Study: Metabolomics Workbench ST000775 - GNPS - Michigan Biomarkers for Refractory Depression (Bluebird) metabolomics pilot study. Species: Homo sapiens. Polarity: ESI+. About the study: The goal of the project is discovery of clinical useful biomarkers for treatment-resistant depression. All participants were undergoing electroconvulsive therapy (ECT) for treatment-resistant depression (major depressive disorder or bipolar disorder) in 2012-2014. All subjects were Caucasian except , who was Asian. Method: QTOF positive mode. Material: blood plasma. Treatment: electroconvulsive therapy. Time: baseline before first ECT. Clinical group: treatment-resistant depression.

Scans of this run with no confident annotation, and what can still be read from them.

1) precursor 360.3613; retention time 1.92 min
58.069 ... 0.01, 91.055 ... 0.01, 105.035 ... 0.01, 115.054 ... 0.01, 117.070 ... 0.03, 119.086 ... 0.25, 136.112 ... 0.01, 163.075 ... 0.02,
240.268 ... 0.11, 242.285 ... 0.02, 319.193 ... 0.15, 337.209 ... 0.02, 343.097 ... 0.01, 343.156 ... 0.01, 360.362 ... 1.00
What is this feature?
[M]+ of C25H46N; a weak lead is (4-ethylphenyl)methyl-dimethyl-tetradecylazanium, CCCCCCCCCCCCCC[N+](C)(C)Cc1ccc(CC)cc1 or something close to it. Class: Benzene and substituted derivatives. (p = 0.67).
Assigned peaks: 360.362 C25H46N+ precursor | 242.285 C16H36N+ | 240.268 C16H34N+ | 119.086 C9H11+ | 117.070 C9H9+ | 91.055 C7H7+
Chance of each structure for C25H46N [M]+: (4-ethylphenyl)methyl-dimethyl-tetradecylazanium, CCCCCCCCCCCCCC[N+](C)(C)Cc1ccc(CC)cc1, p=0.67 | other, p=0.33

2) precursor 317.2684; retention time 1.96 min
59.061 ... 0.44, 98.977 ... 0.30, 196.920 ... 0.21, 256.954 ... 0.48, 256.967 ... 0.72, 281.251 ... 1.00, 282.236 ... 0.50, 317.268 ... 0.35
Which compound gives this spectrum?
Ion formula probably C18H37O4+.

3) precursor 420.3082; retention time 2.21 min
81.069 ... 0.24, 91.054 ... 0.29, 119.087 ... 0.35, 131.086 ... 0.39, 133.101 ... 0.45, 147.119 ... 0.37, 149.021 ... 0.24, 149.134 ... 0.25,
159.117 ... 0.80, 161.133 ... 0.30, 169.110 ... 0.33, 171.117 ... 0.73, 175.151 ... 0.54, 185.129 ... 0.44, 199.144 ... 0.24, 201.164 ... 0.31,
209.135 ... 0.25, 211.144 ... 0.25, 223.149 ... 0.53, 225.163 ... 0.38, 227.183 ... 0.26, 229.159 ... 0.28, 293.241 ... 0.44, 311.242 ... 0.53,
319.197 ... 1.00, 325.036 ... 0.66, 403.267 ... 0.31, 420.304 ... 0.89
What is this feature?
Small ions: 171.117 C13H15+, 161.133 C12H17+, 159.117 C12H15+, 149.134 C11H17+, 133.101 C10H13+, 131.086 C10H11+.

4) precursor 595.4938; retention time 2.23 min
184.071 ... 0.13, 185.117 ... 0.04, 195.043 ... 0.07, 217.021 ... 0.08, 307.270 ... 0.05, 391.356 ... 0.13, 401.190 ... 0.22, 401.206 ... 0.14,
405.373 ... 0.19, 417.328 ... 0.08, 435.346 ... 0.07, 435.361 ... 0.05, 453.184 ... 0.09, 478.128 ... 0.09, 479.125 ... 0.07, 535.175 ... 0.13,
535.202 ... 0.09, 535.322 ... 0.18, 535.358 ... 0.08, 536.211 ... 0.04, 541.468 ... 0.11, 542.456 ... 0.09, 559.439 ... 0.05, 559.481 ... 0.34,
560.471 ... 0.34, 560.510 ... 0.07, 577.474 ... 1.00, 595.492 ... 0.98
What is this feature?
Ion formula probably C36H67O6+.

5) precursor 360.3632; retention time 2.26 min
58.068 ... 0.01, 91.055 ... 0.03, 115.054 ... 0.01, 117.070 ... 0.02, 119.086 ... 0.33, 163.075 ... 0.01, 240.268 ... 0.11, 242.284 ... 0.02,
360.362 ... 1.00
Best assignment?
[M]+ of C25H46N; a weak lead is (4-ethylphenyl)methyl-dimethyl-tetradecylazanium, CCCCCCCCCCCCCC[N+](C)(C)Cc1ccc(CC)cc1 or something close to it. Class: Benzene and substituted derivatives. (p = 0.62).
Assigned peaks: 360.362 C25H46N+ precursor | 242.284 C16H36N+ | 240.268 C16H34N+ | 119.086 C9H11+ | 117.070 C9H9+ | 91.055 C7H7+
Chance of each structure for C25H46N [M]+: (4-ethylphenyl)methyl-dimethyl-tetradecylazanium, CCCCCCCCCCCCCC[N+](C)(C)Cc1ccc(CC)cc1, p=0.62 | other, p=0.38

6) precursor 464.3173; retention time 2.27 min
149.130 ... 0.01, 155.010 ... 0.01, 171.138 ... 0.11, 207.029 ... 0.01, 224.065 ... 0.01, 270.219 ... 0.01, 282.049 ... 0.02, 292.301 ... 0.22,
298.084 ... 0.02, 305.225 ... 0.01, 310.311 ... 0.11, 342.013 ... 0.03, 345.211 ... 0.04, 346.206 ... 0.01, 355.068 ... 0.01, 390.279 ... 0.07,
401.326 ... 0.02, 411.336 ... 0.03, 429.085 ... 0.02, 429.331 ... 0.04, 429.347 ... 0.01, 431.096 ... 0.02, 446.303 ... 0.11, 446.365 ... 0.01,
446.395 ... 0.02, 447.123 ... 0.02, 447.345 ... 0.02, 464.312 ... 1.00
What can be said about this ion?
Formula candidates: C30H42NO3+ 0.67. Assuming C30H42NO3+: assigned ions: 446.303 C30H40NO2+, 390.279 C27H36NO+, 171.138 C10H19O2+.

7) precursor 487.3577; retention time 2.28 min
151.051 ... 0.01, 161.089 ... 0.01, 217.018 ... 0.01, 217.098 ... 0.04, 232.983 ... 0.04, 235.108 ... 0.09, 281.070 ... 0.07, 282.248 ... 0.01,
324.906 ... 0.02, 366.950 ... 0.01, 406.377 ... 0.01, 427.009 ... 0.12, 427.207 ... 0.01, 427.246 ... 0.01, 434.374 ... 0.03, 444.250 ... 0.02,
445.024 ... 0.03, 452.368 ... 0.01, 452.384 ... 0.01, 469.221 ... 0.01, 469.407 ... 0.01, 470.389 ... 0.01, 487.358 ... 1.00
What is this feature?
Ion formula probably C25H52NaO7+. This ion alone may not settle the call.

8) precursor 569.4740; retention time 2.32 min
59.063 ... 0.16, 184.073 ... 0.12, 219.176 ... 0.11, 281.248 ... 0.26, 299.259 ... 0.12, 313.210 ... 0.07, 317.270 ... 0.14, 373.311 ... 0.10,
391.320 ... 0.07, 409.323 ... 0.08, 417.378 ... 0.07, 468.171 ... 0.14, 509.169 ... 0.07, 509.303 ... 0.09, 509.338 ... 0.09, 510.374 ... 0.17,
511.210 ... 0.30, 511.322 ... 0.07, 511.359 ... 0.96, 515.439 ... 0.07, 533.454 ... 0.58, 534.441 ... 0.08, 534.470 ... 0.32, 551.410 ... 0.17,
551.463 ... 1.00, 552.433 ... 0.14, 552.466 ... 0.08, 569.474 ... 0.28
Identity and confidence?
Neutral losses: H2O to 551.463, 2 H2O to 533.454.

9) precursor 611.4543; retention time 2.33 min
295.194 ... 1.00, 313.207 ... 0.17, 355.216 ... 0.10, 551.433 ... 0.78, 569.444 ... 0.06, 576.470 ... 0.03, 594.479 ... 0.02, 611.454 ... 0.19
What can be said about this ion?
Neutral losses: C2H4O2 to 551.433. Formula candidates: C34H64N2O5P+ 0.84. The first would be C34H63N2O5P as [M+H]+. Assuming C34H64N2O5P+: fragment formulas: 569.444 C32H62N2O4P+, 551.433 C32H60N2O3P+, 355.216 C18H32N2O3P+.

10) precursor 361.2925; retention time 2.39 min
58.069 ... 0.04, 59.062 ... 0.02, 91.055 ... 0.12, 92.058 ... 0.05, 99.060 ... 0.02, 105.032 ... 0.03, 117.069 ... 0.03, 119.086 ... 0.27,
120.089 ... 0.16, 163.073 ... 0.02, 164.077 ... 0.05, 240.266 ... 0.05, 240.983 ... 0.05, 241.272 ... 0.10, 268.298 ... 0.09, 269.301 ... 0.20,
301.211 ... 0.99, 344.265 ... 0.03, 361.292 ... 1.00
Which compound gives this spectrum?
Small ions: 119.086 C9H11+, 91.055 C7H7+.

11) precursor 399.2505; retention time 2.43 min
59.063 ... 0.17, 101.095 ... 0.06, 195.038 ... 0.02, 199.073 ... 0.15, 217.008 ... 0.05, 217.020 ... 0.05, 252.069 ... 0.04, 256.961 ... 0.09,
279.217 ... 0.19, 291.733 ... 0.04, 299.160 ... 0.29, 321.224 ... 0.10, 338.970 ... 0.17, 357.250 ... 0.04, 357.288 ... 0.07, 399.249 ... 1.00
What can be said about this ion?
The ion is C18H40O7P+.

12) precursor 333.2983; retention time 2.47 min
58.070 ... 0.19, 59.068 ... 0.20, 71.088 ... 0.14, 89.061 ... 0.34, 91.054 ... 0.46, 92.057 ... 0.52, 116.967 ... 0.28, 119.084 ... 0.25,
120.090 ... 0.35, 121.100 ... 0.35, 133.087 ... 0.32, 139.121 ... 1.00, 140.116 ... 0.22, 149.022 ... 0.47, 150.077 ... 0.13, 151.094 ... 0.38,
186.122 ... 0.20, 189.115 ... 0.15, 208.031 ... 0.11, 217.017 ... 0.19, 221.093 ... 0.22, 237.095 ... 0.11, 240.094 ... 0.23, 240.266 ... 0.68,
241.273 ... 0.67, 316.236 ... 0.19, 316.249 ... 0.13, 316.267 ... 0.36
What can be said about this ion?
Ion formula probably C19H41O4+. This spectrum alone may not be enough to confirm it.

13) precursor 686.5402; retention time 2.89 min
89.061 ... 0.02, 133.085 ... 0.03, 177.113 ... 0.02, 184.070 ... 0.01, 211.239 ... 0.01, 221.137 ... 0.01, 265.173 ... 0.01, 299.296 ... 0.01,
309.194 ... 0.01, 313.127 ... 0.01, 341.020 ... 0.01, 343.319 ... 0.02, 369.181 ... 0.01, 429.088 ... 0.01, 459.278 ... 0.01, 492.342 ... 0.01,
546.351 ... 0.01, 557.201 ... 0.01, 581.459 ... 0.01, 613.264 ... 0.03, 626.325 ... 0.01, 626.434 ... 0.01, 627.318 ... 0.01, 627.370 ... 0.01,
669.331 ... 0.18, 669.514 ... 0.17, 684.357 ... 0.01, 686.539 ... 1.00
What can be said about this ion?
The ion is C35H76NO11+. Class: Organooxygen compounds. (p = 0.93).
Assigned peaks: 686.539 C35H76NO11+ precursor | 669.514 C35H73O11+ loss of NH3 | 459.278 C20H43O11+ | 343.319 C21H43O3+ | 299.296 C19H39O2+ | 177.113 C8H17O4+ | 133.085 C6H13O3+ | 89.061 C4H9O2+

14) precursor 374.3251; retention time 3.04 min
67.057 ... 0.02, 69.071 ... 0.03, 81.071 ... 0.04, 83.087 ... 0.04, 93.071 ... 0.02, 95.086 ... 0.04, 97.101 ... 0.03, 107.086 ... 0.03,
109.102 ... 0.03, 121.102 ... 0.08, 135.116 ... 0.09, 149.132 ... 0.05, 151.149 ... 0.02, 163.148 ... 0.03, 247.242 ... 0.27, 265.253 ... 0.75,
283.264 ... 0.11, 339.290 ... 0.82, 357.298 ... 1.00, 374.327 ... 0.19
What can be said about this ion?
The ion is C21H44NO4+. Class: Glycerolipids. (p = 1.00).
Assigned peaks: 374.327 C21H44NO4+ precursor | 339.290 C21H39O3+ loss of H2O + NH3 | 283.264 C18H35O2+ loss of C3H9NO2 | 265.253 C18H33O+ | 247.242 C18H31+ | 149.132 C11H17+ | 121.102 C9H13+ | 95.086 C7H11+

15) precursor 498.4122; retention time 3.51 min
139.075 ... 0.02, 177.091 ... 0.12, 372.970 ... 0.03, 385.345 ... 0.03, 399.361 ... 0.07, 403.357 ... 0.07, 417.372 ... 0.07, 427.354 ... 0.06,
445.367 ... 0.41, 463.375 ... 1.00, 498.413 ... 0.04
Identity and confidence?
Ion C29H56NO5+, likely [M+NH4]+ of C29H52O5; structure open.

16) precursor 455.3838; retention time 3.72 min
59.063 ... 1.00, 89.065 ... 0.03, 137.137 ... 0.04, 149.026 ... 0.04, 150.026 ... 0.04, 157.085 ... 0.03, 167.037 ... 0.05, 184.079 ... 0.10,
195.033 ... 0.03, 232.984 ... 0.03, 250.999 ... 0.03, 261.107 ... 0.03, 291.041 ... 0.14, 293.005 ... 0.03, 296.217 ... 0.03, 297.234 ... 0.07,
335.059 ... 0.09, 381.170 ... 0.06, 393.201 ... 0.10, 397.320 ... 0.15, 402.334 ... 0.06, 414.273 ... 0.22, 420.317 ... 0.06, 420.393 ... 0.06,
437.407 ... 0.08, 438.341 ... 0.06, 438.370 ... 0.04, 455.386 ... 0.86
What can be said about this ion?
The ion is C26H51N2O4+. This ion alone may not settle the call.

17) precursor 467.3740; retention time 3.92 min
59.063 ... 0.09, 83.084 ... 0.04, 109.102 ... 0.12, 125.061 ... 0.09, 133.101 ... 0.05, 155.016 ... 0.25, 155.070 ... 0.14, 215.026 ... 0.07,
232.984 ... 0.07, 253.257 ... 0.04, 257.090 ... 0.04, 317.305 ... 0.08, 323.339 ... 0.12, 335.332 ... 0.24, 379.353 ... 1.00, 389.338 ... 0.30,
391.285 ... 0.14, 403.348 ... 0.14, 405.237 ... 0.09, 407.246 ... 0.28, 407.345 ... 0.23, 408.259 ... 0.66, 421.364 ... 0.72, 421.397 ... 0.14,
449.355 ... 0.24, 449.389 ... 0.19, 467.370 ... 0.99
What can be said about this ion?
Neutral losses: C5H8O4 to 335.332. Small ions: 125.061 C7H9O2+, 109.102 C8H13+.

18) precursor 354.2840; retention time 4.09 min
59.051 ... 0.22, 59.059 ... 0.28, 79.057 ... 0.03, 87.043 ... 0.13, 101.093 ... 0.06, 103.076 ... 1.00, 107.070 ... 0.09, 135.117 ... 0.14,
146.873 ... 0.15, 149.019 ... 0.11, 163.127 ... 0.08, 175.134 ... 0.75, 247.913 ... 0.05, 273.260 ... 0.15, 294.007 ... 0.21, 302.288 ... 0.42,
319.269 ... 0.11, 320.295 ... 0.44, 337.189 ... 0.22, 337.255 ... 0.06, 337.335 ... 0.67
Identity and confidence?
Small ions: 135.117 C10H15+, 107.070 C4H11O3+, 103.076 C5H11O2+, 59.059 C2H7N2+.

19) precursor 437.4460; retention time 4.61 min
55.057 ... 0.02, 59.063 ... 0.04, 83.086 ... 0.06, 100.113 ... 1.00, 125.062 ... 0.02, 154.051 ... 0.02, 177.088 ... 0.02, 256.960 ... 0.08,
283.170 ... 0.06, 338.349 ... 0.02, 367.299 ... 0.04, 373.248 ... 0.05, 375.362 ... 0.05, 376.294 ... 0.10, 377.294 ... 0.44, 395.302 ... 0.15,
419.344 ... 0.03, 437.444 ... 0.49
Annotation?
Small ions: 100.113 C6H14N+, 83.086 C6H11+.
